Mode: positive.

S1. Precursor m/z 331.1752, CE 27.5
331.1722;33 C16H27O7+ (precursor), 249.0018;349, 213.1127;44 C11H17O4+ (C5H10O3 lost), 195.1016;108 C11H15O3+ (C5H12O4 lost), 176.9900;42, 174.9923;23, 166.9161;47, 129.0548;44 C6H9O3+, 111.0445;999 C6H7O2+, 105.9964;25, 104.9928;836, 101.0604;65 C5H9O2+, 100.9894;28, 98.9847;536, 85.0657;100 C5H9O+, 85.0289;44 C4H5O2+, 84.9119;27, 83.0499;548 C5H7O+, 73.0655;44 C4H9O+, 69.0341;64 C4H5O+, 57.0708;573 C4H9+, 57.0343;60 C3H5O+, 55.0552;161 C4H7+
Annotation: Ion formula probably C16H27O7+.

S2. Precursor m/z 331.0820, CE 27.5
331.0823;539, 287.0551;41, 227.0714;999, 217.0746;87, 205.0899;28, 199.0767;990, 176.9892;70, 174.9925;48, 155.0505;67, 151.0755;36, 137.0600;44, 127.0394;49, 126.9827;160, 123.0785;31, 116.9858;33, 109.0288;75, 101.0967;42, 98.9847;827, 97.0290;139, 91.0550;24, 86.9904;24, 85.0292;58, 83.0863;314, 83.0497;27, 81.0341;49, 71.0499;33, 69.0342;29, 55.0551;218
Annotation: Low-mass fragments fit 109.0288 C6H5O2+, 97.0290 C5H5O2+, 83.0863 C6H11+.

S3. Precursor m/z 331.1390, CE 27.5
295.1176;306 C15H19O6+ (2 H2O lost), 209.1173;266 C12H17O3+ (C3H6O5 lost), 176.9895;122, 141.0912;254 C8H13O2+ (C7H10O6 lost), 139.0754;184 C8H11O2+ (C7H12O6 lost), 135.0806;154 C9H11O+ (C6H12O7 lost), 127.0392;375 C6H7O3+, 123.0805;103 C8H11O+, 113.0965;115 C7H13O+, 111.0808;266 C7H11O+, 109.0287;169 C6H5O2+, 99.0446;118 C5H7O2+, 98.9847;999, 97.0290;176 C5H5O2+, 95.0861;179 C7H11+, 93.0705;185 C7H9+, 87.0083;112 C3H3O3+, 85.0291;252 C4H5O2+, 83.0862;202 C6H11+, 83.0499;153 C5H7O+, 81.0706;192 C6H9+, 81.0342;387 C5H5O+, 79.0550;134 C6H7+, 71.0500;200 C4H7O+, 69.0343;483 C4H5O+, 67.0550;125 C5H7+, 57.0344;141 C3H5O+, 55.0552;398 C4H7+
Annotation: Composition C15H23O8+; not identified further.

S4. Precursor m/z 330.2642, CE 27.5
295.2281;67 C18H31O3+ (H2O + NH3 lost), 277.2171;136 C18H29O2+ (2 H2O + NH3 lost), 178.0861;128, 176.9892;63, 174.9924;49, 173.1175;414 C9H17O3+ (C9H19NO lost), 155.1069;73 C9H15O2+ (C9H21NO2 lost), 139.1118;70 C9H15O+ (C9H21NO3 lost), 133.1015;48 C10H13+ (C8H23NO4 lost), 123.1168;59 C9H15+, 121.1014;68 C9H13+, 119.0862;64 C9H11+, 109.1016;246 C8H13+, 107.0858;59 C8H11+, 98.9847;999, 95.0861;122 C7H11+, 93.0705;145 C7H9+, 91.0549;104 C7H7+, 87.0447;70 C4H7O2+, 83.0862;77 C6H11+, 83.0499;61 C5H7O+, 81.0706;276 C6H9+, 79.0550;114 C6H7+, 69.0708;98 C5H9+, 67.0551;363 C5H7+, 60.0455;54, 57.0343;56 C3H5O+, 55.0552;123 C4H7+
Annotation: Composition C18H36NO4+; not identified further.

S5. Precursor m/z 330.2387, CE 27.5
312.1802;32, 286.1647;16, 231.1707;45 C11H23N2O3+ (C5H9NO lost), 216.1232;179 C10H18NO4+ (C6H14N2 lost), 213.1596;39, 211.1333;22, 199.1442;246 C10H19N2O2+ (C6H13NO2 lost), 198.1125;124 C10H16NO3+ (C6H16N2O lost), 185.1649;49 C10H21N2O+ (C6H11NO3 lost), 176.9898;14, 171.1493;389 C9H19N2O+ (C7H13NO3 lost), 170.1182;12, 137.0602;12, 132.1024;22, 120.0658;17, 116.1073;29, 109.0651;19, 98.9847;179, 86.0971;117 C5H12N+, 86.0608;56 C4H8NO+, 81.0707;13, 81.0342;11, 72.0816;999 C4H10N+, 70.0660;18, 69.0707;53 C5H9+, 62.0609;13, 56.0504;12, 55.0551;71 C4H7+
Annotation: Tentatively Ile-Val-Val, CCC(C)C(N)C(=O)NC(C(=O)NC(C(=O)O)C(C)C)C(C)C or a related isomer (C16H31N3O4, [M+H]+).

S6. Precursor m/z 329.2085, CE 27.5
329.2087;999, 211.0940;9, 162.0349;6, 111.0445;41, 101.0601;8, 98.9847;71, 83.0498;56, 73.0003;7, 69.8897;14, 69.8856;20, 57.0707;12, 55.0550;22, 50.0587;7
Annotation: Low-mass fragments fit 111.0445 C6H7O2+, 101.0601 C5H9O2+, 83.0498 C5H7O+.

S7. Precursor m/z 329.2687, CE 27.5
311.2581;126 C19H35O3+ (H2O lost), 237.2213;199 C16H29O+ (C3H8O3 lost), 219.2108;212 C16H27+ (C3H10O4 lost), 176.9897;50, 174.9922;104, 163.1488;30, 149.1326;71 C11H17+ (C8H20O4 lost), 137.1326;41 C10H17+ (C9H20O4 lost), 135.1170;148 C10H15+ (C9H22O4 lost), 123.1171;73 C9H15+, 121.1015;238 C9H13+, 111.0808;30, 109.1015;71 C8H13+, 107.0858;91 C8H11+, 98.9847;999, 97.1017;93 C7H13+, 97.0652;69 C6H9O+, 95.0861;162 C7H11+, 93.0705;125 C7H9+, 83.0862;149 C6H11+, 81.0706;212 C6H9+, 79.0550;100 C6H7+, 71.0863;49 C5H11+, 69.0707;207 C5H9+, 67.0551;170 C5H7+, 57.0708;77 C4H9+, 57.0344;39, 55.0551;167 C4H7+
Annotation: Composition C19H37O4+; not identified further. Likely class: Glycerolipids.

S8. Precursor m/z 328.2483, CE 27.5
293.2111;177 C18H29O3+ (H2O + NH3 lost), 275.2009;446 C18H27O2+ (2 H2O + NH3 lost), 195.1380;201 C12H19O2+ (C6H15NO2 lost), 181.1227;321 C11H17O2+ (C7H17NO2 lost), 159.1171;189 C12H15+ (C6H19NO4 lost), 147.1168;206 C11H15+ (C7H19NO4 lost), 145.1014;199 C11H13+ (C7H21NO4 lost), 137.0603;172 C8H9O2+ (C10H25NO2 lost), 135.1168;267 C10H15+ (C8H19NO4 lost), 133.1013;273 C10H13+ (C8H21NO4 lost), 131.0858;179 C10H11+ (C8H23NO4 lost), 121.1014;251 C9H13+, 119.0859;370 C9H11+, 109.1017;200 C8H13+, 107.0860;303 C8H11+, 105.0704;328 C8H9+, 98.9847;950, 97.0653;139 C6H9O+, 95.0861;418 C7H11+, 95.0495;208 C6H7O+, 93.0706;511 C7H9+, 91.0549;450 C7H7+, 83.0861;180 C6H11+, 81.0706;999 C6H9+, 79.0550;570 C6H7+, 69.0708;606 C5H9+, 67.0551;733 C5H7+, 55.0551;299 C4H7+
Annotation: Likely formula C18H30O4 ([M+NH4]+, ion C18H34NO4+).

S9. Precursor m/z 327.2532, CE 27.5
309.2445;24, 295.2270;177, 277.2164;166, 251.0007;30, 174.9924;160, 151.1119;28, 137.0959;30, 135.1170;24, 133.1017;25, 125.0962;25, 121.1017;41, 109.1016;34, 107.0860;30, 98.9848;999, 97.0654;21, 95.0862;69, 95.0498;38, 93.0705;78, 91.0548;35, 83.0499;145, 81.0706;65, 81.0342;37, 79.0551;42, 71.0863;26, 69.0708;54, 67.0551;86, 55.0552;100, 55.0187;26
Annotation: Likely formula C19H34O4 ([M+H]+, ion C19H35O4+). Some main peaks are unassigned, so the spectrum may be mixed.

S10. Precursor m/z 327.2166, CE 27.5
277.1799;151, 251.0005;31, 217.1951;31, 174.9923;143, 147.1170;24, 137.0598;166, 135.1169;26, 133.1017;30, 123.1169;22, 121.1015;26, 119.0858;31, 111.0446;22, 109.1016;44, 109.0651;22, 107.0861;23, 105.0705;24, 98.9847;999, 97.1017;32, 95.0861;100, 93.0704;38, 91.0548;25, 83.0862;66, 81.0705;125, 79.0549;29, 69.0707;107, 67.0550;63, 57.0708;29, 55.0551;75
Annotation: Likely formula C18H30O5 ([M+H]+, ion C18H31O5+). Some main peaks are unassigned, so the spectrum may be mixed.

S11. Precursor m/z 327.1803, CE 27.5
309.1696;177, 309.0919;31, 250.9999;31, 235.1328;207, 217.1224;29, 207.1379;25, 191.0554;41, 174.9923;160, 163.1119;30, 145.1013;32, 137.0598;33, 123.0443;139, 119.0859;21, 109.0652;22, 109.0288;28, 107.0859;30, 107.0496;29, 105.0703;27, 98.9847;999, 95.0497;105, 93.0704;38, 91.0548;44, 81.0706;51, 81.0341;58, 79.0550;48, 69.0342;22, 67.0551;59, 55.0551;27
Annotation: Likely formula C17H26O6 ([M+H]+, ion C17H27O6+). Some main peaks are unassigned, so the spectrum may be mixed.

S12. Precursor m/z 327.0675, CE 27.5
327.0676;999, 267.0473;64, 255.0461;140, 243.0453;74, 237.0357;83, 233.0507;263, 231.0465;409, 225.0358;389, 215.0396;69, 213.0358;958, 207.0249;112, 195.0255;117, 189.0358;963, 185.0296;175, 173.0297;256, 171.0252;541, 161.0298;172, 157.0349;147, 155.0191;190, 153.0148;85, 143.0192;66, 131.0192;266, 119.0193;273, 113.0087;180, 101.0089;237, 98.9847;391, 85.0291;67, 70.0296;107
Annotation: Mass differences fit C5H8O4 to 195.0255. Low-mass fragments fit 85.0291 C4H5O2+. Candidate ion formulas, none certain: C9H15N2O11+ (73% of fragment height).

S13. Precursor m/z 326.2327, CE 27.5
291.1958;166 C18H27O3+ (H2O + NH3 lost), 273.1856;115 C18H25O2+ (2 H2O + NH3 lost), 215.1280;74 C11H19O4+ (C7H13N lost), 174.9926;161, 169.1225;225 C10H17O2+ (C8H15NO2 lost), 151.1120;507 C10H15O+ (C8H17NO3 lost), 133.1014;811 C10H13+ (C8H19NO4 lost), 131.0861;58 C10H11+ (C8H21NO4 lost), 123.1170;98 C9H15+, 119.0860;67 C9H11+, 109.1017;554 C8H13+, 109.0652;58 C7H9O+, 107.0860;344 C8H11+, 105.0704;351 C8H9+, 98.9847;999, 95.0861;120 C7H11+, 95.0496;56 C6H7O+, 93.0705;211 C7H9+, 91.0549;258 C7H7+, 85.0655;63 C5H9O+, 83.0496;91 C5H7O+, 81.0706;417 C6H9+, 79.0551;172 C6H7+, 71.0498;55 C4H7O+, 69.0708;149 C5H9+, 67.0551;353 C5H7+, 55.0553;116 C4H7+, 55.0187;101 C3H3O+
Annotation: Likely formula C18H28O4 ([M+NH4]+, ion C18H32NO4+).

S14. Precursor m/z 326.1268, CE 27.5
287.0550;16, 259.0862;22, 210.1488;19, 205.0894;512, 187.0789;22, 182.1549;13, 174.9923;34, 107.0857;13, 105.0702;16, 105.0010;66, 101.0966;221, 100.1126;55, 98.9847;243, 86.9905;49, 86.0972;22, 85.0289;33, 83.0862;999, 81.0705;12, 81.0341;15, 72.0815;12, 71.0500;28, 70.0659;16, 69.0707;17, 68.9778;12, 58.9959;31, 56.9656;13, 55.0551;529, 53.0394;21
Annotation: Low-mass fragments fit 101.0966 C6H13O+, 100.1126 C6H14N+, 83.0862 C6H11+.

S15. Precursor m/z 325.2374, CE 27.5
307.2269;127 C19H31O3+ (H2O lost), 293.2113;999 C18H29O3+ (CH4O lost), 275.2003;40 C18H27O2+ (CH6O2 lost), 203.1278;29, 177.1277;22, 151.1116;15, 135.0804;14, 125.0964;62 C8H13O+, 121.0651;41 C8H9O+, 109.0653;11, 108.0574;10, 107.0862;41 C8H11+, 107.0498;22, 105.0702;17, 99.0810;72 C6H11O+, 97.1018;59 C7H13+, 95.0860;24, 95.0497;21, 93.0704;38, 91.0548;14, 83.0862;39, 81.0707;45 C6H9+, 79.0550;51 C6H7+, 71.0864;102 C5H11+, 69.0708;63 C5H9+, 67.0551;59 C5H7+, 55.0552;83 C4H7+, 55.0187;12
Annotation: A weak lead: FA 18:3;O2 methyl ester, C19H32O4, [M+H]+.

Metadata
Organism listed for the study: Calystegia hederacea
Instrument: Q Exactive
Dataset: Reference metabolome of Calystegia hederacea, several tissues, redundant spectra removed
